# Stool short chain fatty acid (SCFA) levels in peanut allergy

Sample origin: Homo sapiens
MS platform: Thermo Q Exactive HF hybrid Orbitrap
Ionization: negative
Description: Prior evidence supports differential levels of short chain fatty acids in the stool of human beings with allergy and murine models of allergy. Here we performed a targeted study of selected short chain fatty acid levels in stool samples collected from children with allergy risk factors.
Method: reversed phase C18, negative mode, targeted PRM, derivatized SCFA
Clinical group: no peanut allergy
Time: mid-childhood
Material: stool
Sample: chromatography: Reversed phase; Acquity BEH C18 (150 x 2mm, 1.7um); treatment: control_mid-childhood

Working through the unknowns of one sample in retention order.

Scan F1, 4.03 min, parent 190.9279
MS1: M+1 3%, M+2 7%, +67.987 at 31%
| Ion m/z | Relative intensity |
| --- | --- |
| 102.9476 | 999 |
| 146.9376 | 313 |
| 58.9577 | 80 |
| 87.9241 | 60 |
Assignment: Likely inorganic or metal-containing ion.

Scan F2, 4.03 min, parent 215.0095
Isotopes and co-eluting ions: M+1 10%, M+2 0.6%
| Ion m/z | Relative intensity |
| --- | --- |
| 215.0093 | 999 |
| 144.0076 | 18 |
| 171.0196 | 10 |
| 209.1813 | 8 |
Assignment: C10H3N2O4-; most likely C10H4N2O4 as [M-H]-. No structure assigned.
Structure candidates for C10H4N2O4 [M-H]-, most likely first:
pyrrolo[3,4-f]isoindole-1,3,5,7-tetrone, O=c1[nH]c(=O)c2cc3c(=O)[nH]c(=O)c3cc12 0.48
1,7-dihydropyrrolo[3,2-f]indole-2,3,5,6-tetrone, O=c1[nH]c2cc3[nH]c(=O)c(=O)c3cc2c1=O 0.10
other 0.42

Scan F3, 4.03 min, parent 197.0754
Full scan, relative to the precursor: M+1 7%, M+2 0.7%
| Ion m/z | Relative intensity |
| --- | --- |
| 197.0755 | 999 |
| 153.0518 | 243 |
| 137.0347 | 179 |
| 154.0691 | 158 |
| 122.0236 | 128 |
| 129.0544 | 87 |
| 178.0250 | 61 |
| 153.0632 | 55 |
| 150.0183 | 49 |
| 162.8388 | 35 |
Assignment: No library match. No formula scored well. Mass differences fit HNCO to 154.0691.

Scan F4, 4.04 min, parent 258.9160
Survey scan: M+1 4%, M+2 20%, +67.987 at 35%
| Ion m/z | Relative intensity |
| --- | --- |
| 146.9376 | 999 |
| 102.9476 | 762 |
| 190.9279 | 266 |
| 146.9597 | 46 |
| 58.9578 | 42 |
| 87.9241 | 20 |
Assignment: Likely inorganic or metal-containing ion.

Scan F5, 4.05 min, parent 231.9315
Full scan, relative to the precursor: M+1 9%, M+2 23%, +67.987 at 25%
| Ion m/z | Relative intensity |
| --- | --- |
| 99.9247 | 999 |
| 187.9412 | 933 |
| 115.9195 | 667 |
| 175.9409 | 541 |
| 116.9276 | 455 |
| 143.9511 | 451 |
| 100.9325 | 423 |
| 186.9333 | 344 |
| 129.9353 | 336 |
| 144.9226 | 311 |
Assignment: Likely inorganic or metal-containing ion.

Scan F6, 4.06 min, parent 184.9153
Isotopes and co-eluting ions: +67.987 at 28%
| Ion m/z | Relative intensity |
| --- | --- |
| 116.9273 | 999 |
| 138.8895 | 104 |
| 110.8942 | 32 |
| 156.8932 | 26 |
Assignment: Likely inorganic or metal-containing ion.

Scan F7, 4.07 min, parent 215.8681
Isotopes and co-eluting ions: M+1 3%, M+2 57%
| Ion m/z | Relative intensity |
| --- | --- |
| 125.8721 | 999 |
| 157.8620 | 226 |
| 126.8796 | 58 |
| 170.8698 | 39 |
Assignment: Likely inorganic or metal-containing ion.

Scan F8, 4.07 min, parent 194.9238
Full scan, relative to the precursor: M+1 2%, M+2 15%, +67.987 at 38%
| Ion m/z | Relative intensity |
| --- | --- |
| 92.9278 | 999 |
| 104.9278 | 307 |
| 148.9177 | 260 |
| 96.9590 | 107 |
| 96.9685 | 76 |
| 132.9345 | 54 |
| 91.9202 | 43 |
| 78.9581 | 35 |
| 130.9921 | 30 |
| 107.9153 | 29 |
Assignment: Likely inorganic or metal-containing ion.

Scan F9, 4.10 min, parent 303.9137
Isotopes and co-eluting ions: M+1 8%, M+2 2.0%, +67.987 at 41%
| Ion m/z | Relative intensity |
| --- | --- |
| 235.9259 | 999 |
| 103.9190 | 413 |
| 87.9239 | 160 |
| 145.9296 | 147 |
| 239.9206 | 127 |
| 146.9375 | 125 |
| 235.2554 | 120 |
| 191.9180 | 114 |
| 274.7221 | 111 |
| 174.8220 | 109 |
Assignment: Likely inorganic or metal-containing ion.

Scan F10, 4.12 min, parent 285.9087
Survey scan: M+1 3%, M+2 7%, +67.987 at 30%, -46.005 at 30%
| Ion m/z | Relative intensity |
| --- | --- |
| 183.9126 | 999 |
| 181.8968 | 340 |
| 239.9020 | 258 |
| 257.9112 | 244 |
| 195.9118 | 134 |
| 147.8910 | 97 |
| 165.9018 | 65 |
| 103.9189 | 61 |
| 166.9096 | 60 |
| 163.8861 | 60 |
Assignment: Likely inorganic or metal-containing ion.

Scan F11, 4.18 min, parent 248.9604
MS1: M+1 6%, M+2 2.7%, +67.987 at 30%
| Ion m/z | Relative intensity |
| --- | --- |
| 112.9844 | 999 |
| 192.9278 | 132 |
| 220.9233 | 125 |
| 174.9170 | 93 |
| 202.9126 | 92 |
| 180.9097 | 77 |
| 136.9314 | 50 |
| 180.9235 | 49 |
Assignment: Likely inorganic or metal-containing ion.

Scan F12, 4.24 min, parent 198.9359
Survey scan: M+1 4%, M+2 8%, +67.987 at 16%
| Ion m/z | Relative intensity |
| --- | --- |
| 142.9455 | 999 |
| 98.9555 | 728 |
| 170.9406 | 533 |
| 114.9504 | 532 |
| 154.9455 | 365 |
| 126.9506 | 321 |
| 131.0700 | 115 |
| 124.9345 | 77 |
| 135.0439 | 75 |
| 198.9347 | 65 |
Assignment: Likely inorganic or metal-containing ion.

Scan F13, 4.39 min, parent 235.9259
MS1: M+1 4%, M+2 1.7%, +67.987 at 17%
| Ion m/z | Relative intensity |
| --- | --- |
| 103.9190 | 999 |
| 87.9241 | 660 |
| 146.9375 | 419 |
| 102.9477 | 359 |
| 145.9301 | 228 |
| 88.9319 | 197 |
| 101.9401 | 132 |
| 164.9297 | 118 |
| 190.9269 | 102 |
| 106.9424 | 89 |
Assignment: Likely inorganic or metal-containing ion.

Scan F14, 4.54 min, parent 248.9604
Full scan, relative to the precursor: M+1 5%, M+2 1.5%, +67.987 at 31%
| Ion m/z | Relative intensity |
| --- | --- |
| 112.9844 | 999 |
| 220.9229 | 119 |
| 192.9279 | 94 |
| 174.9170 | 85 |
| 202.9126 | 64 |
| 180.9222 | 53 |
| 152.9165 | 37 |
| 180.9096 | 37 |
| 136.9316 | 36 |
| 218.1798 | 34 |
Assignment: Likely inorganic or metal-containing ion.

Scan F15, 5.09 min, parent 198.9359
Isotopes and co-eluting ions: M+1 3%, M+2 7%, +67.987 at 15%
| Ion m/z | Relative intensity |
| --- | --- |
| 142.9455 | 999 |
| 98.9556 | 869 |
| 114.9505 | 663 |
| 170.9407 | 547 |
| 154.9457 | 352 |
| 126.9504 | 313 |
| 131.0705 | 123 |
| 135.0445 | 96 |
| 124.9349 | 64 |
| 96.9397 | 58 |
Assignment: Likely inorganic or metal-containing ion.

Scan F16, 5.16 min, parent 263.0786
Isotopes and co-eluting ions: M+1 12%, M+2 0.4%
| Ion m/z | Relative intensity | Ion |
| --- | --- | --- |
| 263.0785 | 999 | C11H11N4O4- precursor |
| 137.0346 | 709 | C6H5N2O2- |
| 125.0344 | 140 | C5H5N2O2- |
| 107.0366 | 30 | C4H3N4- |
| 82.0285 | 21 |  |
| 152.0456 | 19 |  |
| 245.0673 | 17 |  |
| 177.0661 | 16 |  |
| 122.0237 | 14 |  |
Assignment: C11H11N4O4-; most likely C11H12N4O4 as [M-H]-. No structure assigned.
Structure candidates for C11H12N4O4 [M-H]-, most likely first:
N'-(4-nitrophenyl)-5-oxopyrrolidine-2-carbohydrazide, O=C1CCC(C(=O)NNc2ccc([N+](=O)[O-])cc2)N1 0.38
other 0.62

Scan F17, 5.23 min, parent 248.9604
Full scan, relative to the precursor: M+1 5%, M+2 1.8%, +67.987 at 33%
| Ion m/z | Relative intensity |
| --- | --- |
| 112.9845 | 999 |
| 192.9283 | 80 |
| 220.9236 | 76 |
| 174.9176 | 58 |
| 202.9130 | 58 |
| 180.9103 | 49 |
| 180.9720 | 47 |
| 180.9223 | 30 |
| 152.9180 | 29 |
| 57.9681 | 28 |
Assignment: Likely inorganic or metal-containing ion.

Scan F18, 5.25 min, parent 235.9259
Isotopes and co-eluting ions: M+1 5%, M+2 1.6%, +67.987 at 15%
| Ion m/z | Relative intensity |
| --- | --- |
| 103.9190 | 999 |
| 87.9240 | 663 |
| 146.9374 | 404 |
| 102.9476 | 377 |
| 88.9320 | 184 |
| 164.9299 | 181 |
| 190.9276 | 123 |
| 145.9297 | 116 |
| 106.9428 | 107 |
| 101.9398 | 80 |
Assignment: Likely inorganic or metal-containing ion.

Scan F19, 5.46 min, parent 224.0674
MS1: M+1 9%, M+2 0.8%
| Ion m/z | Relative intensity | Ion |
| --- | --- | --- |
| 224.0672 | 999 | C9H10N3O4- precursor |
| 152.0455 | 738 | C6H6N3O2- from *NNc1ccc([N+](=O)[O-])cc1 |
| 137.0345 | 355 | C6H5N2O2- from *Nc1ccc([N+](=O)[O-])cc1 |
| 138.0185 | 238 | C6H4NO3- loss of C3H6N2O |
| 122.0237 | 53 | C6H4NO2- from *c1ccc([N+](=O)[O-])cc1 |
| 106.0286 | 25 |  |
Assignment: [M-H]- of C9H11N3O4, probably 2-hydroxy-N'-(4-nitrophenyl)propanehydrazide, CC(O)C(=O)NNc1ccc([N+](=O)[O-])cc1.
Structure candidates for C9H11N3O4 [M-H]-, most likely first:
2-hydroxy-N'-(4-nitrophenyl)propanehydrazide, CC(O)C(=O)NNc1ccc([N+](=O)[O-])cc1 0.72
other 0.28

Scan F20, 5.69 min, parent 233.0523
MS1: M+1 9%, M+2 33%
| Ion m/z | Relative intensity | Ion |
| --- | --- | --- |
| 197.0753 | 999 | C9H13N2OS- loss of HCl |
| 153.0514 | 49 |  |
| 154.0694 | 44 | C8H12NS- loss of CH2ClNO |
| 59.9098 | 26 |  |
| 60.0039 | 24 |  |
Assignment: Best ion formula, uncertain: C9H14ClN2OS-. This scan alone may not settle the call.

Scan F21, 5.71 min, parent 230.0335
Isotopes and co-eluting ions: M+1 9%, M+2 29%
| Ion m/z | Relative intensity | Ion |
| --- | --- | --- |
| 194.0564 | 999 | C8H8N3O3- loss of HCl |
| 152.0454 | 122 | C6H6N3O2- loss of C2H3ClO |
| 151.0501 | 59 | C7H7N2O2- loss of CH2ClNO |
| 119.0951 | 34 |  |
Assignment: Tentatively N'-(4-nitrophenyl)acetohydrazide, CC(=O)NNc1ccc([N+](=O)[O-])cc1 (C8H9N3O3, [M+Cl]-). Class: Benzene and substituted derivatives.
Structure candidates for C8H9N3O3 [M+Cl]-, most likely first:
N'-(4-nitrophenyl)acetohydrazide, CC(=O)NNc1ccc([N+](=O)[O-])cc1 0.54
other 0.46

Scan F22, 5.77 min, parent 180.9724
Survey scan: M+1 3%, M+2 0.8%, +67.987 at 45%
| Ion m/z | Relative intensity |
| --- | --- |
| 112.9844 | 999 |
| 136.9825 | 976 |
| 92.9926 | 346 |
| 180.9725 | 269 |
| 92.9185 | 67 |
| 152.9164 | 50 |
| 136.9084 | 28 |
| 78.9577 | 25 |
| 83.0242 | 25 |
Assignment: Likely inorganic or metal-containing ion.

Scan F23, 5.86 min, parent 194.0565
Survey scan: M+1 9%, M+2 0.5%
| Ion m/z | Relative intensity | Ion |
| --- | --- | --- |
| 194.0564 | 999 | C8H8N3O3- precursor |
| 152.0455 | 490 | C6H6N3O2- loss of C2H2O |
| 151.0503 | 248 | C7H7N2O2- loss of HNCO |
| 137.0344 | 199 | C6H5N2O2- loss of C2H3NO |
| 122.0235 | 154 | C6H4NO2- loss of C2H4N2O |
| 178.0246 | 77 | C7H4N3O3- loss of CH4 |
| 150.0188 | 63 | C7H4NO3- loss of CH4N2 |
| 176.0460 | 52 | C8H6N3O2- loss of H2O |
| 106.0285 | 28 | C6H4NO- loss of C2H4N2O2 |
| 92.0256 | 21 | C4H2N3- |
Assignment: [M-H]- of C8H9N3O3; a weak lead is N'-(4-nitrophenyl)acetohydrazide, CC(=O)NNc1ccc([N+](=O)[O-])cc1 or something close to it.
Structure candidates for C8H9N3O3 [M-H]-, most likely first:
N'-(4-nitrophenyl)acetohydrazide, CC(=O)NNc1ccc([N+](=O)[O-])cc1 0.33
other 0.67

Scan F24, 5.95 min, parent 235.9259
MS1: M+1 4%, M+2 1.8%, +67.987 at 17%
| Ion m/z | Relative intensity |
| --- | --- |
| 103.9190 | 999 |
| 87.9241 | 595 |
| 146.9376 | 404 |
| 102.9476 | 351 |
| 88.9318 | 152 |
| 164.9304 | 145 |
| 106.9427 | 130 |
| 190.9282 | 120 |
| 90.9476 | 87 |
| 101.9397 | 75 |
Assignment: Likely inorganic or metal-containing ion.

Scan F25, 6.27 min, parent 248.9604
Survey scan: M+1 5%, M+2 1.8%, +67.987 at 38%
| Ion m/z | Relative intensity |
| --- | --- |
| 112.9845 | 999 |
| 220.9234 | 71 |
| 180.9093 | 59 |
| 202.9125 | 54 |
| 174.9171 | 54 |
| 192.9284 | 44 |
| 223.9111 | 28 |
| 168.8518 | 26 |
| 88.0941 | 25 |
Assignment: Likely inorganic or metal-containing ion.

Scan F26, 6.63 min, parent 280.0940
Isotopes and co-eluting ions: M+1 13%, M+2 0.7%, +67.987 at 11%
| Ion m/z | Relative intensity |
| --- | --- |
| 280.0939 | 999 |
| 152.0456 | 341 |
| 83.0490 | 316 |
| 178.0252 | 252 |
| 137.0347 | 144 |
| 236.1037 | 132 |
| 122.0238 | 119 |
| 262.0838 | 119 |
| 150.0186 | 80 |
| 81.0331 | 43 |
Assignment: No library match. Tentative formulas, best first: C12H14N3O5- (score 0.83, explains 84%). Top candidate: [M-H]- of C12H15N3O5. Assuming C12H14N3O5-: main product ions: 236.1037 C11H14N3O3-, 178.0252 C7H4N3O3-, 152.0456 C6H6N3O2-, 150.0186 C7H4NO3-, 137.0347 C6H5N2O2-, 122.0238 C6H4NO2-. Mass differences fit H2O to 262.0838, CO2 to 236.1037.

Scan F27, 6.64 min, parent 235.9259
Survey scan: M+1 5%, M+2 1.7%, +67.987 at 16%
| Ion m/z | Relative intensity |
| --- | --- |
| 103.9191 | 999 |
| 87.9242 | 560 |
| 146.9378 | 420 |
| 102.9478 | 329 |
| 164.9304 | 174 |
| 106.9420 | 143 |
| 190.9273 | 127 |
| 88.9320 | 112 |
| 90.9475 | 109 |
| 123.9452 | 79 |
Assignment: Likely inorganic or metal-containing ion.

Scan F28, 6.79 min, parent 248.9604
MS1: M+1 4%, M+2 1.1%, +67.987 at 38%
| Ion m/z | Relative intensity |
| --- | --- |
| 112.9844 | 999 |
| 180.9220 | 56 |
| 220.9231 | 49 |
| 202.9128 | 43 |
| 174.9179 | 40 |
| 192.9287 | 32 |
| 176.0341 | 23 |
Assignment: Likely inorganic or metal-containing ion.

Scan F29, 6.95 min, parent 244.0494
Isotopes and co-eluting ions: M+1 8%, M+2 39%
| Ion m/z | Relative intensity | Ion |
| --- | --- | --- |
| 208.0722 | 999 | C9H10N3O3- loss of HCl |
| 165.0658 | 117 | C8H9N2O2- loss of CH2ClNO |
| 137.0349 | 84 | C6H5N2O2- |
| 152.0454 | 69 | C6H6N3O2- loss of C3H5ClO |
| 98.8689 | 28 |  |
Assignment: Best ion formula, uncertain: C9H11ClN3O3-.
Structure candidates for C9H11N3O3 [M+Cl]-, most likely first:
N'-(4-nitrophenyl)propanehydrazide, CCC(=O)NNc1ccc([N+](=O)[O-])cc1 0.39
2-(ethylamino)-5-nitrobenzamide, CCNc1ccc([N+](=O)[O-])cc1C(N)=O 0.04
other 0.57

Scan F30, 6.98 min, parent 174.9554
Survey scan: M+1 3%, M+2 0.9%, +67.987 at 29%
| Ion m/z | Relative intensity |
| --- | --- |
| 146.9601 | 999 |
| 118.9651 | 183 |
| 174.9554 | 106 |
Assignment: Likely calcium adduct ion: CaC3H3O6-.
